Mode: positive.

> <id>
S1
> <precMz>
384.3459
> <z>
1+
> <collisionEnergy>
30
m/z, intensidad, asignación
57.0710, 534, C4H9+
62.9903, 260, 
69.0707, 604, C5H9+
71.0862, 609, C5H11+
81.0705, 414, C6H9+
83.0860, 645, C6H11+
85.1018, 280, C6H13+
95.0863, 549, C7H11+
97.1016, 713, C7H13+
100.0760, 155, C5H10NO+
109.1016, 525, C8H13+
111.0111, 367, 
111.1177, 470, C8H15+
114.0923, 227, C6H12NO+
119.0520, 158, 
121.1011, 336, C9H13+
123.1167, 371, C9H15+
125.1325, 262, C9H17+
133.0691, 155, 
135.1176, 348, C10H15+
137.1330, 235, C10H17+
149.1320, 262, 
163.1485, 177, C12H19+
303.3042, 401, 
321.3132, 445, 
329.1784, 189, 
335.1656, 449, 
338.3433, 999, C22H44NO+ (CH2O2 lost)
Result: C23H46NO3+; most likely C23H45NO3 as [M+H]+. No structure assigned. Retention time: 16.5 min.

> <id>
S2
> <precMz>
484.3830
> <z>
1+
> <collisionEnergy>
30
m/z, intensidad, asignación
57.0706, 181, C4H9+
71.0864, 284, C5H11+
73.0657, 63, C4H9O+
83.0863, 56, C6H11+
85.1018, 296, C6H13+
87.0443, 27, 
89.0605, 999, C4H9O2+
90.0637, 24, 
95.0854, 25, 
99.1173, 42, C7H15+
100.1121, 21, 
109.1014, 23, 
117.0906, 41, C6H13O2+
123.1167, 20, 
133.0865, 565, C6H13O3+
134.0897, 21, 
141.1630, 49, 
177.1135, 99, C8H17O4+
185.1907, 30, 
340.3179, 22, 
435.0826, 101, 
452.4284, 21, 
453.0959, 96, 
466.4511, 52, 
467.1155, 22, 
Result: [M+NH4]+ of C24H50O8; a weak lead is CCCCCCCCCCOCCOCCOCCOCCOCCOCCOCCO or something close to it. Class: Organooxygen compounds. Retention time: 16.6 min.
Possible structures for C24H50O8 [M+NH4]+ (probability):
  CCCCCCCCCCOCCOCCOCCOCCOCCOCCOCCO: 65%
  not listed: 35%

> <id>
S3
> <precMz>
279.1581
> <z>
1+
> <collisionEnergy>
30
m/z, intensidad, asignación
57.0709, 88, C4H9+
67.0552, 22, 
69.0707, 27, 
73.0402, 54, 
81.0707, 36, 
95.0863, 46, C7H11+ (C9H12O4 lost)
109.1014, 37, 
149.0231, 454, C8H5O3+ (C8H18O lost)
163.1106, 78, 
208.8823, 69, 
219.1746, 999, 
220.1781, 59, 
223.0755, 42, 
226.8943, 68, 
232.9247, 31, 
236.8784, 49, 
254.8882, 32, 
264.8713, 28, 
Result: [M+H]+ of C16H22O4; a weak lead is Diisobutyl phthalate, CC(C)COC(=O)c1ccccc1C(=O)OCC(C)C or something close to it. Class: Benzene and substituted derivatives. Retention time: 16.6 min.
Possible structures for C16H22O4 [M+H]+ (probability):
  Dibutyl phthalate, CCCCOC(=O)c1ccccc1C(=O)OCCCC: 30%
  Diisobutyl phthalate, CC(C)COC(=O)c1ccccc1C(=O)OCC(C)C: 9%
  Di-tert-butyl phthalate, CC(C)(C)OC(=O)c1ccccc1C(=O)OC(C)(C)C: 6%
  not listed: 55%

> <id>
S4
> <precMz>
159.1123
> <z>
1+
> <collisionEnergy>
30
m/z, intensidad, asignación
70.0295, 39, 
72.0452, 999, C3H6NO+ (C4H9NO lost)
72.9378, 114, 
81.0707, 21, 
84.9604, 35, 
90.9483, 44, 
97.9696, 30, 
102.0913, 71, C5H12NO+ (C2H3NO lost)
104.9633, 34, 
114.0553, 442, C5H8NO2+ (C2H7N lost)
126.9266, 24, 
127.9799, 150, 
130.9673, 23, 
131.9734, 40, 
145.9904, 91, 
148.9767, 25, 
159.1130, 304, C7H15N2O2+ precursor
Result: Tentatively N,N-dimethylmorpholine-4-carboxamide, CN(C)C(=O)N1CCOCC1 (C7H14N2O2, [M+H]+). Retention time: 16.6 min.
Possible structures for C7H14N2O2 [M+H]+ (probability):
  N,N-dimethylmorpholine-4-carboxamide, CN(C)C(=O)N1CCOCC1: 55%
  not listed: 45%

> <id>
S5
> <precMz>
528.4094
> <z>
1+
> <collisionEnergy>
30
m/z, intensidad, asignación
55.0552, 21, 
57.0706, 170, C4H9+
71.0864, 210, C5H11+
73.0658, 78, C4H9O+
74.0971, 25, 
83.0862, 44, C6H11+
85.1019, 240, C6H13+
87.0443, 39, 
89.0606, 999, C4H9O2+
91.0758, 28, 
99.1173, 26, 
109.1014, 22, 
117.0906, 50, C6H13O2+
133.0865, 464, C6H13O3+
138.9885, 24, 
141.1646, 48, C10H21+
156.9975, 113, C2H5O8+
177.1109, 105, 
181.0705, 29, 
185.1907, 22, 
197.0676, 21, 
377.2904, 146, 
378.2924, 52, 
433.3483, 44, 
Result: [M+NH4]+ of C26H54O9; a weak lead is CCCCCCCCCCOCCOCCOCCOCCOCCOCCOCCOCCO or something close to it. Class: Organooxygen compounds. Retention time: 16.6 min.
Possible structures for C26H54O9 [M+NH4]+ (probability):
  CCCCCCCCCCOCCOCCOCCOCCOCCOCCOCCOCCO: 69%
  not listed: 31%

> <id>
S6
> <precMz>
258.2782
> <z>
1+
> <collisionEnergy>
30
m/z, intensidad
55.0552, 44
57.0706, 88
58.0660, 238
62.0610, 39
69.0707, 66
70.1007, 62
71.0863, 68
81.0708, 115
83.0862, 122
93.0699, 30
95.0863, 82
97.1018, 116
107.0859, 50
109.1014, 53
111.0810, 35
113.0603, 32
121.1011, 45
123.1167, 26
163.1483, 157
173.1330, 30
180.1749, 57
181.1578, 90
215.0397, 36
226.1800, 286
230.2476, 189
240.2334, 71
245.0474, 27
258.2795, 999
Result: Composition C16H36NO+; not identified further. Retention time: 16.6 min.

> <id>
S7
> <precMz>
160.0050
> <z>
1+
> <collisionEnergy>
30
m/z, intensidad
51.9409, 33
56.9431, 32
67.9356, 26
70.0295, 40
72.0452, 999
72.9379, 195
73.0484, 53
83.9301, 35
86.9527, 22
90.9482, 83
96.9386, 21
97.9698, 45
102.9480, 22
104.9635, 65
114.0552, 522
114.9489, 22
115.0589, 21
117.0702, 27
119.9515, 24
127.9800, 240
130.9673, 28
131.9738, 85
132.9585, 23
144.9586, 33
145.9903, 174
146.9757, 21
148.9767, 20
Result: Reads as inorganic or metal-containing ion. Retention time: 16.6 min.

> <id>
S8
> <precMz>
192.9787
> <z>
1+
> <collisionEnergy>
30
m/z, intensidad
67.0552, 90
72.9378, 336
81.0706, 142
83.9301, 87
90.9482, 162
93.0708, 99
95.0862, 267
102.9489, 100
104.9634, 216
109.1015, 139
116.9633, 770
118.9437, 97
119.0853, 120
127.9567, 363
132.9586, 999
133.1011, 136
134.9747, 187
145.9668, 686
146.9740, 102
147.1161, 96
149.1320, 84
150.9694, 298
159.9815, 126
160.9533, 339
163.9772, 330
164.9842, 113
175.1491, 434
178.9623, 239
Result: Reads as inorganic or metal-containing ion. Retention time: 16.6 min.

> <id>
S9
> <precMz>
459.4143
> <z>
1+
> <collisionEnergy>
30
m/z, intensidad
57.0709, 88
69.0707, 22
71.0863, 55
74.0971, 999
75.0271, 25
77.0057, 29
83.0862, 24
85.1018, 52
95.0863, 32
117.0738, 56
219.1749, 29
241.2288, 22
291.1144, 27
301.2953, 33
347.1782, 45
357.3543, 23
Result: Small ions: 85.1018 C6H13+, 74.0971 C4H12N+. Formula: undetermined. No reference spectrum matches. Retention time: 16.6 min.

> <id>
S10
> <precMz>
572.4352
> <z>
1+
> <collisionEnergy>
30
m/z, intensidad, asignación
57.0709, 264, C4H9+
71.0863, 272, C5H11+
73.0657, 52, C4H9O+
74.0971, 23, 
83.0862, 33, 
85.1018, 250, C6H13+
87.0443, 55, C4H7O2+
89.0605, 999, C4H9O2+
99.1173, 37, 
109.1014, 23, 
117.0918, 51, C6H13O2+
131.0697, 23, 
133.0865, 408, C6H13O3+
141.1630, 23, 
174.9733, 23, 
177.1110, 88, 
183.0510, 33, 
185.1907, 33, 
195.0498, 30, 
199.0450, 76, C5H11O8+
255.1083, 38, 
347.2823, 171, 
348.2790, 71, 
363.2766, 36, 
403.3372, 38, 
419.3403, 20, 
Result: [M+NH4]+ of C28H58O10; a weak lead is CCCCCCCCCCOCCOCCOCCOCCOCCOCCOCCOCCOCCO or something close to it. Class: Organooxygen compounds. Retention time: 16.6 min.
Possible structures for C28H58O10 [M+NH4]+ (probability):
  CCCCCCCCCCOCCOCCOCCOCCOCCOCCOCCOCCOCCO: 52%
  CC(C)CCCCCCCOCCOCCOCCOCCOCCOCCOCCOCCOCCO: 4%
  not listed: 44%

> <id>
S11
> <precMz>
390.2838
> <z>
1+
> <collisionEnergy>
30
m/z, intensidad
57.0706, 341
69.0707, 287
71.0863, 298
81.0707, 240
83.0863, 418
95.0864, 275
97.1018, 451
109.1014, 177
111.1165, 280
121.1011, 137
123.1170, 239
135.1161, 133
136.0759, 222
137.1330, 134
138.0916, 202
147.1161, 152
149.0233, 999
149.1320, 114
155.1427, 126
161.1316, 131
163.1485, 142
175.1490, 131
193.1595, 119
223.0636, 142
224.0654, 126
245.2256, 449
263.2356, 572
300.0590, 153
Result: Small ions: 163.1485 C12H19+, 138.0916 C8H12NO+, 137.1330 C10H17+, 136.0759 C8H10NO+, 123.1170 C9H15+, 109.1014 C8H13+, 97.1018 C7H13+, 83.0863 C6H11+, 81.0707 C6H9+, 71.0863 C5H11+. Formula: undetermined. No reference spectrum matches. Retention time: 16.6 min.

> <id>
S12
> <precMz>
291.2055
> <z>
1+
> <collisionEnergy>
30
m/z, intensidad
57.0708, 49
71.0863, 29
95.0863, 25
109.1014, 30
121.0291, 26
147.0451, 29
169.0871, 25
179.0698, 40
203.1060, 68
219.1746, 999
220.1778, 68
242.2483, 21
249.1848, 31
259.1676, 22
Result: Formula candidates: C17H27N2O2+ 0.40. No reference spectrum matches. Retention time: 16.6 min.

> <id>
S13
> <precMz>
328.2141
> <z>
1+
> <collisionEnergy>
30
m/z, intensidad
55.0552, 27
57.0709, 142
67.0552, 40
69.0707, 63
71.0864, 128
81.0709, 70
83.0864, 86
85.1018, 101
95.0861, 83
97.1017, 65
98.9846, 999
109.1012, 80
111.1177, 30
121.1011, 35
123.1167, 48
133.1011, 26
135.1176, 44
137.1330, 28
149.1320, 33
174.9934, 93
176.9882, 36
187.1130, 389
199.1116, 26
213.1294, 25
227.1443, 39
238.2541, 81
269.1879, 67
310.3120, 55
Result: Small ions: 109.1012 C8H13+, 97.1017 C7H13+, 95.0861 C7H11+, 85.1018 C6H13+. Formula: undetermined. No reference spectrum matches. Retention time: 16.6 min.

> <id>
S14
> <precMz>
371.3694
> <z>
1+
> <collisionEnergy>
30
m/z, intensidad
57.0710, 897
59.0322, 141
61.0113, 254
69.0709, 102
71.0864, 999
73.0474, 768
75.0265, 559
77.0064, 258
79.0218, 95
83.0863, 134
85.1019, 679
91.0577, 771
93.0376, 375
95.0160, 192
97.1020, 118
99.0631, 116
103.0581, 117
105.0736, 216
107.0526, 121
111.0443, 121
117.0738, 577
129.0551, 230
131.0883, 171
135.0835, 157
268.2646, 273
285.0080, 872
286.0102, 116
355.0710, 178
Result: Small ions: 129.0551 C6H9O3+, 111.0443 C6H7O2+, 97.1020 C7H13+, 85.1019 C6H13+, 83.0863 C6H11+. Formula: undetermined. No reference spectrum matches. Retention time: 16.7 min.

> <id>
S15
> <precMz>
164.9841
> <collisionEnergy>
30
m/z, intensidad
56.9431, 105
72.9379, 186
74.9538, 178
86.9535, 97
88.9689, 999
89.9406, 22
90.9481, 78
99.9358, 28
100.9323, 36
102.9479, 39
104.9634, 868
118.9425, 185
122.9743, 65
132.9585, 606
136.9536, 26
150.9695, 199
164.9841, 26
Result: Reads as inorganic or metal-containing ion. Retention time: 16.7 min.

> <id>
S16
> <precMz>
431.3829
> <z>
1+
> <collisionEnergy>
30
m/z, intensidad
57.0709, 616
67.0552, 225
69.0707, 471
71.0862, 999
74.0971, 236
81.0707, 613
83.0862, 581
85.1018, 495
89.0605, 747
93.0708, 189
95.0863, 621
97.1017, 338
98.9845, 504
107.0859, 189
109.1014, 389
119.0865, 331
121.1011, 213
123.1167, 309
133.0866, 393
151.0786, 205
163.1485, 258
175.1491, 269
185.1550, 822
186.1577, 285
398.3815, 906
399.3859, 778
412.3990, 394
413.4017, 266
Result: Small ions: 163.1485 C12H19+, 133.0866 C6H13O3+, 109.1014 C8H13+, 107.0859 C8H11+, 97.1017 C7H13+, 95.0863 C7H11+, 89.0605 C4H9O2+, 85.1018 C6H13+, 83.0862 C6H11+, 74.0971 C4H12N+, 71.0862 C5H11+. Formula: undetermined. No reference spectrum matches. Retention time: 16.7 min.

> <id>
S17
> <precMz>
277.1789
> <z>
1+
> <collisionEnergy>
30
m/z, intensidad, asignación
57.0709, 96, C4H9+
67.0552, 22, 
69.0707, 22, 
73.0402, 50, 
81.0707, 32, 
93.0708, 24, 
95.0863, 36, 
97.0654, 22, 
109.1014, 32, 
121.1011, 21, 
135.1161, 23, 
149.0232, 428, C8H5O3+ (C9H20 lost)
163.1129, 84, C11H15O+ (C6H10O2 lost)
208.8823, 58, 
219.1748, 999, C15H23O+ (C2H2O2 lost)
220.1778, 63, 
223.0760, 53, 
226.8949, 64, 
232.9247, 32, 
236.8786, 37, 
250.9325, 21, 
254.8882, 35, 
264.8713, 36, 
Result: Best ion formula, uncertain: C17H25O3+. This spectrum alone may not be enough to confirm it. Retention time: 16.7 min.
Possible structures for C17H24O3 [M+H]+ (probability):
  (2,6-ditert-butyl-4-formylphenyl) acetate, CC(=O)Oc1c(C(C)(C)C)cc(C=O)cc1C(C)(C)C: 27%
  (2,4-ditert-butyl-6-formylphenyl) acetate, CC(=O)Oc1c(C=O)cc(C(C)(C)C)cc1C(C)(C)C: 4%
  not listed: 69%

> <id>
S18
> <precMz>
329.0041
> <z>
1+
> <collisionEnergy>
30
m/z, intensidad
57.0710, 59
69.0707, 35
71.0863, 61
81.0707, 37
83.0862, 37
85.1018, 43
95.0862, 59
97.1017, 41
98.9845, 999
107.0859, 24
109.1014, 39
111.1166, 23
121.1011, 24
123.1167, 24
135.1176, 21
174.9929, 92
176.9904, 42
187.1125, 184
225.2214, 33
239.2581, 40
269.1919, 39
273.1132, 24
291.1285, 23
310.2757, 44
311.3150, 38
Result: Small ions: 95.0862 C7H11+, 71.0863 C5H11+. Formula: undetermined. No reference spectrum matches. Retention time: 16.7 min.

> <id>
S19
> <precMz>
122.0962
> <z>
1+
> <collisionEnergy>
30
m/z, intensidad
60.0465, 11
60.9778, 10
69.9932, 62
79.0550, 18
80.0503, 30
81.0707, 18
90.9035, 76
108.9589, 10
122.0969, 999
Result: C8H12N+; most likely C8H11N as [M+H]+. No structure assigned. Retention time: 16.7 min.

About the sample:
Organism or sample type: Homo sapiens
MS platform: Agilent 6545 QTOF
Extract: 80% methanol
Genotype: control (empty vector)
Strain: MDA-MB-231
Material: breast cancer cells
Run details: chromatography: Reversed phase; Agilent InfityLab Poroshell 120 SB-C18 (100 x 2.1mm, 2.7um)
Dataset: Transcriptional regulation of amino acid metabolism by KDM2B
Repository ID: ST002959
